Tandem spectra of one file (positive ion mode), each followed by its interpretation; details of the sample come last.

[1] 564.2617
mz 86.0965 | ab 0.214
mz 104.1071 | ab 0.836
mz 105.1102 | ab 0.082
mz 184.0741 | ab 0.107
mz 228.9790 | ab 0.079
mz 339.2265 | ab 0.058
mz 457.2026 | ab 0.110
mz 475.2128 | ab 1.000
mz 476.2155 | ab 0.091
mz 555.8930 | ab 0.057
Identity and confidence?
Small ions: 104.1071 C5H14NO+, 86.0965 C5H12N+. Formula: undetermined. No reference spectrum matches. Observed at 6.4 min.

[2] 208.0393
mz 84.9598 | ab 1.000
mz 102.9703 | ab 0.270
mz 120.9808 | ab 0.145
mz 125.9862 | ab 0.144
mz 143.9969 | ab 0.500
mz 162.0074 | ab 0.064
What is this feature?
Probably not a sample metabolite as such: calcium adduct ion, CaC7H10N3O2+. Observed at 6.4 min.

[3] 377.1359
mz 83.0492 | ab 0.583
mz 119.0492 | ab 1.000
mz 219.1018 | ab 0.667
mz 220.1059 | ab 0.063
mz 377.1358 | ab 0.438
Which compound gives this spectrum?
Ion formula probably C21H22NaO5+. Likely class: Benzene and substituted derivatives. Observed at 6.4 min.
Assigned peaks: 83.0492: C5H7O+ | 119.0492: C8H7O+ | 219.1018: C13H15O3+ | 377.1358: C21H22NaO5+ precursor

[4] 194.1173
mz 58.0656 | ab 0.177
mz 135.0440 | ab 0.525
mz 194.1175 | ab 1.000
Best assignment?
Tentatively (4-carboxyphenyl)methyl-trimethylazanium, C[N+](C)(C)Cc1ccc(C(=O)O)cc1 (C11H16NO2, [M]+). Observed at 6.4 min.
Assigned peaks: 58.0656: C3H8N+ | 135.0440: C8H7O2+ | 194.1175: C11H16NO2+ precursor
Possible structures for C11H16NO2 [M]+ (probability): (4-carboxyphenyl)methyl-trimethylazanium, C[N+](C)(C)Cc1ccc(C(=O)O)cc1, p=58% | (3-carboxyphenyl)methyl-trimethylazanium, C[N+](C)(C)Cc1cccc(C(=O)O)c1, p=6% | none of these, p=36%

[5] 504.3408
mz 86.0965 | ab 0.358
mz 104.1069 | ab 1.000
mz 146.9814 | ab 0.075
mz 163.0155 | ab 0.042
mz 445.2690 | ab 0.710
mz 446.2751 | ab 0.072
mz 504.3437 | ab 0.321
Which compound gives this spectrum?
Tentatively the lipid LPC O-16:0 (C24H52NO6P, [M+Na]+). Observed at 6.4 min.
Assigned peaks: 86.0965: C5H12N+ | 104.1069: C5H14NO+ | 146.9814: C2H5NaO4P+ | 445.2690: C21H43NaO6P+ | 504.3437: C24H52NNaO6P+ precursor

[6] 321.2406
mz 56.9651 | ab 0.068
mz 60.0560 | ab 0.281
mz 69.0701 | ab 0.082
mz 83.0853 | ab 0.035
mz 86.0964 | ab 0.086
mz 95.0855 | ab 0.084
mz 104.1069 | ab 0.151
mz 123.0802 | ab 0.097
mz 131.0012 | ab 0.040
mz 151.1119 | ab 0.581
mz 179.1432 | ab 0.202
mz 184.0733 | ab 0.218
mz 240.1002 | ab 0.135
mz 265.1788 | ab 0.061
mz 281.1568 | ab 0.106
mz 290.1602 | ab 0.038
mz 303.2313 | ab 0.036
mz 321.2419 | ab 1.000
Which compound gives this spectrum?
Neutral losses: C4H8 to 265.1788. Small ions: 123.0802 C8H11O+, 104.1069 C5H14NO+, 95.0855 C7H11+, 86.0964 C5H12N+, 83.0853 C6H11+, 69.0701 C5H9+. Formula: undetermined. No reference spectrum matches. Observed at 6.4 min.

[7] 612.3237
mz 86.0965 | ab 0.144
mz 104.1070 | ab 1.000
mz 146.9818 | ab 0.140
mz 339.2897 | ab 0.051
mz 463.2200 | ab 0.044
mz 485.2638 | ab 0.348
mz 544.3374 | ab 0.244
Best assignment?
Small ions: 104.1070 C5H14NO+, 86.0965 C5H12N+. Formula: undetermined. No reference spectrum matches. Observed at 6.4 min.

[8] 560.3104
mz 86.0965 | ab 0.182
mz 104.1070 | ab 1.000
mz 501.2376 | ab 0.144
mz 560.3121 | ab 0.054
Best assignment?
Likely the lipid LPC 18:1 (C26H52NO7P, [M+K]+). Observed at 6.4 min.
Assigned peaks: 86.0965: C5H12N+ | 104.1070: C5H14NO+ | 501.2376: C23H43KO7P+ | 560.3121: C26H52KNO7P+ precursor
